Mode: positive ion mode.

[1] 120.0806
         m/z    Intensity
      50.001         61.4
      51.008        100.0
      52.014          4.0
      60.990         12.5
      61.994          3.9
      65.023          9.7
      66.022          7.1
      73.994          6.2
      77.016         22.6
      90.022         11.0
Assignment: Ion formula C8H10N+; adduct and structure open. This scan alone may not settle the call. Some main peaks are unassigned, so the spectrum may be mixed. Elutes at 89 s.

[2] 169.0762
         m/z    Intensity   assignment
      50.014         13.0
      51.022         36.4      C4H3+
      51.938          3.9
      53.035          2.7
      63.023        100.0      C5H3+
      64.030          3.7
      65.039         57.1      C5H5+
      74.014         11.3
      75.021         19.3
      76.019          7.4
      76.038          4.0
      77.041          4.1
      87.023          8.9
      88.031         17.5
      89.037         46.5 C7H5+ loss of C4H4N2
      90.043         19.5
      98.016          3.6
     100.028          9.3
     110.879          4.6
     113.038         33.3 C9H5+ loss of C2H4N2
     114.045          8.7
     115.052         27.4
     116.035          3.6
     116.056          2.2
     138.039          5.6
     140.047         22.7
     142.052          8.1
     151.056          2.3
Assignment: [M+H]+ of C11H8N2; best candidate, uncertain: Norharman, c1ccc2c(c1)[nH]c1cnccc12. Confidence 0.52. Elutes at 95 s.
Ranked candidates for C11H8N2 [M+H]+: Norharman, c1ccc2c(c1)[nH]c1cnccc12 (0.52); C1=Cc2c[nH]c3cccc(c23)C=N1 (0.04); not listed (0.44)

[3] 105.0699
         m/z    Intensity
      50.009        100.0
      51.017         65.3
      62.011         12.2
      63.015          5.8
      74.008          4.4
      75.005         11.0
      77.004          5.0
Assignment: Ion formula C8H9+; adduct and structure open. Some main peaks are unassigned, so the spectrum may be mixed. Elutes at 86 s.

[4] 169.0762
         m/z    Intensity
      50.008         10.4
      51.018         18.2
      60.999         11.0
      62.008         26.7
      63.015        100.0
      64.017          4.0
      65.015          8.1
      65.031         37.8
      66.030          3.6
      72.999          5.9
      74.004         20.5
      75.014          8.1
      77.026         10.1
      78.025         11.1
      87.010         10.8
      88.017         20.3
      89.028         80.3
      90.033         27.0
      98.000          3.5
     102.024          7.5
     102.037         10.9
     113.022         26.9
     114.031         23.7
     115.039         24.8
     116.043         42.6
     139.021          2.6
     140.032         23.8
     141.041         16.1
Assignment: Ion formula C11H9N2+; adduct and structure open. This scan alone may not settle the call. Some main peaks are unassigned, so the spectrum may be mixed. Elutes at 96 s.

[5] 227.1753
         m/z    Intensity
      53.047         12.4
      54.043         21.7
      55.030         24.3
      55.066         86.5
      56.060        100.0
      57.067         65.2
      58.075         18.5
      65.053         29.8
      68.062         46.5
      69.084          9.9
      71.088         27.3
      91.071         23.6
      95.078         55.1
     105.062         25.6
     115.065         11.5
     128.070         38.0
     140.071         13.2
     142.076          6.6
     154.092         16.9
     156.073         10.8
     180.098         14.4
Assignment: Best ion formula, uncertain: C12H23N2O2+. This scan alone may not settle the call. Some main peaks are unassigned, so the spectrum may be mixed. Elutes at 85 s.

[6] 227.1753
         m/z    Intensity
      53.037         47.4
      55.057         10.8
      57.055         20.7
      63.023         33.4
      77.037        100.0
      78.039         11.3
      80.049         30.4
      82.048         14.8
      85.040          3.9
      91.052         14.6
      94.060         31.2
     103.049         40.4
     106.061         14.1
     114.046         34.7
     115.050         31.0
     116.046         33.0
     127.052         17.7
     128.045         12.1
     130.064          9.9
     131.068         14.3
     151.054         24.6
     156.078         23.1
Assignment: Best ion formula, uncertain: C12H23N2O2+. This scan alone may not settle the call. Some main peaks are unassigned, so the spectrum may be mixed. Elutes at 87 s.

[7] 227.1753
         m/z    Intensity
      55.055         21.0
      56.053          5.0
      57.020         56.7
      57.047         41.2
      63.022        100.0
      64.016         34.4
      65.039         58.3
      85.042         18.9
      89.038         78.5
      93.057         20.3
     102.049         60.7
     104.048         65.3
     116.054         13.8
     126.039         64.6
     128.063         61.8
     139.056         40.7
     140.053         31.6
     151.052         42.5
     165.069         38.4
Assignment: Best ion formula, uncertain: C12H23N2O2+. This scan alone may not settle the call. Some main peaks are unassigned, so the spectrum may be mixed. Elutes at 86 s.

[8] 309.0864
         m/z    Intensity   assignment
      53.038         37.1      C4H5+
      54.032         28.3
      55.054         41.3
      58.064         25.8
      65.036         33.0
      70.063         25.1
      77.038         32.3      C6H5+
      91.053         28.1      C7H7+
     115.054         23.3      C9H7+
     117.044         53.1    C7H5N2+
     117.055         48.6
     118.063         32.9     C8H8N+
     128.048         40.8     C9H6N+
     129.066         30.2
     152.061         67.0
     155.058         20.7
     166.066         27.1    C12H8N+
     167.073         21.9
     176.045         22.7
     177.056         67.7
     178.066         21.5    C13H8N+
     180.077         40.4
     191.066         23.2
     193.072         23.2
     203.059         47.7
     205.073        100.0
     206.081         39.9
     207.090         21.9  C14H11N2+
Assignment: Ion C17H13N2O4+, likely [M+H]+ of C17H12N2O4; structure open. This scan alone may not settle the call. Confidence 0.89. Elutes at 95 s.
Ranked candidates for C17H12N2O4 [M+H]+: Flazin, O=C(O)c1cc2c([nH]c3ccccc32)c(-c2ccc(CO)o2)n1 (0.32); O=C(O)C(=Cc1c[nH]c2ncccc12)c1ccc2c(c1)OCO2 (0.03); not listed (0.65)

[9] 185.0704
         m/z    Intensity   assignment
      51.022         57.7      C4H3+
      52.029         15.2
      53.038         11.7      C4H5+
      55.934          9.9
      56.979         11.9
      57.033          7.5     C3H5O+
      63.023         74.0      C5H3+
      63.942          2.4
      64.031          8.3
      65.038         39.3      C5H5+
      75.019         34.6
      76.019         17.3
      77.038        100.0      C6H5+
      87.025         19.6
      88.030          9.3
      89.039         28.6 C7H5+ loss of C4H4N2O
      90.030         13.5
      90.046         11.0
     103.052          7.9
     113.038         21.4 C9H5+ loss of C2H4N2O
     113.907         12.5
     114.043         14.4
     115.048         21.7
     125.037          9.7
     138.035         11.2
     140.045          8.6
     155.066          8.8
Assignment: Ion C11H9N2O+, likely [M+H]+ of C11H8N2O; structure open. Confidence 0.85. Elutes at 95 s.

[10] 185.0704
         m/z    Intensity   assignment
      51.024         45.8      C4H3+
      52.018         17.8     C3H2N+
      52.027         10.0
      62.015         10.6
      63.022        100.0      C5H3+
      64.027         15.6
      77.038         90.5      C6H5+
      78.043         18.2
      80.048         18.4
      87.022         46.7
      88.018         40.4
      88.029         29.1
      89.039         32.8 C7H5+ loss of C4H4N2O
      90.042         10.5
     101.038         26.4 C8H5+ loss of C3H4N2O
     103.043          7.6
     104.065          3.7
     105.045          5.5 C6H5N2+ loss of C5H4O
     113.039         53.4 C9H5+ loss of C2H4N2O
     114.031         26.6
     114.043         15.9
     115.039          7.3
     116.046          2.7
     119.051         20.9
     128.050         15.4 C9H6N+ loss of C2H3NO
     140.047         24.5
     142.063          2.8
Assignment: Ion C11H9N2O+, likely [M+H]+ of C11H8N2O; structure open. Confidence 0.84. Elutes at 92 s.

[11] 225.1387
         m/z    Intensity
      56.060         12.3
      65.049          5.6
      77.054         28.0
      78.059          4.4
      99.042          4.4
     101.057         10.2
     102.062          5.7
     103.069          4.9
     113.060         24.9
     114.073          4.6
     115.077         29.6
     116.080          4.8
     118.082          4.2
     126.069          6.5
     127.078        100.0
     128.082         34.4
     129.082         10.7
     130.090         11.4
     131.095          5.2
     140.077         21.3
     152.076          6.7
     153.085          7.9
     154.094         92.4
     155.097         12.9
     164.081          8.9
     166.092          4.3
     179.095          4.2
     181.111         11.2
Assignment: Ion formula C15H17N2+; adduct and structure open. This scan alone may not settle the call. Some main peaks are unassigned, so the spectrum may be mixed. Elutes at 85 s.

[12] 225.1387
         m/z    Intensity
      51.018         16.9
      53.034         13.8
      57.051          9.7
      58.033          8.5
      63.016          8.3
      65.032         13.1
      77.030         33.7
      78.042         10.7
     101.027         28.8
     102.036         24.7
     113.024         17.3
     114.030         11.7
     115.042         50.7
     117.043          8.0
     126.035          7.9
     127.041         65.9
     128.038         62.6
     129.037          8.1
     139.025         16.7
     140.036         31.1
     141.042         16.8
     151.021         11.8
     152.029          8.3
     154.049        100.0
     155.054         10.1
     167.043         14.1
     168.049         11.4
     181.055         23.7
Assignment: Ion formula C15H17N2+; adduct and structure open. This scan alone may not settle the call. Some main peaks are unassigned, so the spectrum may be mixed. Elutes at 86 s.

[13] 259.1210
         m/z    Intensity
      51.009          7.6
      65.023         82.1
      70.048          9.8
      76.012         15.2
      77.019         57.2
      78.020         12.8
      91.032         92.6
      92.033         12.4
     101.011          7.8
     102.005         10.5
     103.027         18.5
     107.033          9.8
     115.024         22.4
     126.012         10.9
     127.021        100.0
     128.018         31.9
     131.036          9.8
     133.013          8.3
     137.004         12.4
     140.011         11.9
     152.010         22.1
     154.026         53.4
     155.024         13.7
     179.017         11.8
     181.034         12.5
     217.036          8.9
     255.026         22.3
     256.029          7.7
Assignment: Ion formula C18H15N2+; adduct and structure open. This scan alone may not settle the call. Some main peaks are unassigned, so the spectrum may be mixed. Elutes at 90 s.

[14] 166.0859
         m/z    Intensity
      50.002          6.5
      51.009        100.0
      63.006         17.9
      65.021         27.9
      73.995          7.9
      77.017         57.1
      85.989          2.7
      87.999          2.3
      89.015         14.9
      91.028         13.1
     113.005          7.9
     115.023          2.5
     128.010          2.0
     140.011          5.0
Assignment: Ion C9H12NO2+, likely [M+H]+ of C9H11NO2; structure open. Some main peaks are unassigned, so the spectrum may be mixed. Elutes at 97 s.

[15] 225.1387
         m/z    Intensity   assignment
      53.040          9.7
      54.033          7.9     C3H4N+
      56.048         18.9     C3H6N+
      57.057          4.8
      65.035          8.8
      69.068          6.7
      77.039         12.0      C6H5+
      80.049          5.7     C5H6N+
      85.038          7.7
      89.039         16.6      C7H5+
     101.040          4.9      C8H5+
     113.038         21.5      C9H5+
     114.045         16.2
     115.054         50.3      C9H7+
     125.040          7.5
     126.043          9.3
     127.053         63.0 C10H7+ loss of C5H10N2
     128.050         78.3 C9H6N+ loss of C6H11N
     129.057         10.9
     130.061         16.2
     140.049         19.1 C10H6N+ loss of C5H11N
     145.068          5.9
     153.053         10.8
     154.064        100.0 C11H8N+ loss of C4H9N
     155.066         28.3
     169.076          5.7 C11H9N2+ loss of C4H8
     180.067         13.8
     181.075          5.4 C12H9N2+ loss of C3H8
Assignment: Ion C15H17N2+, likely [M+H]+ of C15H16N2; structure open. Confidence 0.82. Elutes at 86 s.
Ranked candidates for C15H16N2 [M+H]+: 1-butyl-9H-pyrido[3,4-b]indole, CCCCc1nccc2c1[nH]c1ccccc12 (0.23); 1-(2-methylpropyl)-9H-pyrido[3,4-b]indole, CC(C)Cc1nccc2c1[nH]c1ccccc12 (0.17); not listed (0.60)

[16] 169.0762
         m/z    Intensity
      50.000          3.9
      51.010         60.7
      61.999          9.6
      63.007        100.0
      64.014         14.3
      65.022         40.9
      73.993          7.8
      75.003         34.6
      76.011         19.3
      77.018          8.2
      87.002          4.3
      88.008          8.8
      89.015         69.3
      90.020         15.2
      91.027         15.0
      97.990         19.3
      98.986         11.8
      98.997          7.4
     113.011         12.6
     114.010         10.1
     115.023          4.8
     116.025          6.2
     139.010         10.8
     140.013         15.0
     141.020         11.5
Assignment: Ion formula C11H9N2+; adduct and structure open. This scan alone may not settle the call. Some main peaks are unassigned, so the spectrum may be mixed. Elutes at 97 s.

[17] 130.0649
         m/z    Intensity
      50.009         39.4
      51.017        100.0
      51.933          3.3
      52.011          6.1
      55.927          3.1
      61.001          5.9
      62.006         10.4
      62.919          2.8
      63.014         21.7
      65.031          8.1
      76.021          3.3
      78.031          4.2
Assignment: Best ion formula, uncertain: C9H8N+. Some main peaks are unassigned, so the spectrum may be mixed. Elutes at 96 s.

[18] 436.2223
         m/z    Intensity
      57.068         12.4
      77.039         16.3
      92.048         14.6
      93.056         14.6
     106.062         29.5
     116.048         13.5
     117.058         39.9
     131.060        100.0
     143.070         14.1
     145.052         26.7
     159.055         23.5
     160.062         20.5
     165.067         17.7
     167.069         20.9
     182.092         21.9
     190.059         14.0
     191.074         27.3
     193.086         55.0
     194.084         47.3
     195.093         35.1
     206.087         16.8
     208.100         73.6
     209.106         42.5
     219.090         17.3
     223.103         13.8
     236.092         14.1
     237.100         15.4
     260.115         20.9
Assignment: Small ions: 77.039 C6H5+. Elutes at 93 s.

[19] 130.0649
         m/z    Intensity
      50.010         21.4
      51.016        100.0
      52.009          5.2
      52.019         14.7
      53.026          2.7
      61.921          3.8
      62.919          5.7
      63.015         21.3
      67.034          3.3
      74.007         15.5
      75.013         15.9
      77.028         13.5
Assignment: Best ion formula, uncertain: C9H8N+. Some main peaks are unassigned, so the spectrum may be mixed. Elutes at 96 s.

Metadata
Species: Antarctic bacteria
Mass spectrometer: Agilent QTOF
Preparation in this study: In situ ethyl acetate extraction of 7-day cultures at 15 °C, dried, resuspended in methanol; 1 µL on Zorbax C8 RRHD column, water/acetonitrile gradient, Agilent QTOF MS/MS at 20 eV.
Medium: M2
Project: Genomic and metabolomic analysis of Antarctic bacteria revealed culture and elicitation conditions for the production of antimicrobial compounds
